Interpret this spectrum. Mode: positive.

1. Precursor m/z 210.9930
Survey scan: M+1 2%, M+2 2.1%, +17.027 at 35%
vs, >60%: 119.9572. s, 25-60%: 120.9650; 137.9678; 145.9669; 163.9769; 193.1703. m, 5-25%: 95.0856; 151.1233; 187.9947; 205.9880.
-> Likely inorganic or metal-containing ion. Retention time: 3.8 min. CE 35.

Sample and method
Source: Homo sapiens
Acquired on: Thermo Orbitrap Fusion Lumos Tribrid
Study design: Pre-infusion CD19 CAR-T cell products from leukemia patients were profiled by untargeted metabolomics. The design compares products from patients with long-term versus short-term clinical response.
Sample: material: pre-infusion CD19 CAR-T cells; method: HILIC positive mode; clinical group: leukemia; sample source: CAR-T cells; outcome: Short term responders
Title: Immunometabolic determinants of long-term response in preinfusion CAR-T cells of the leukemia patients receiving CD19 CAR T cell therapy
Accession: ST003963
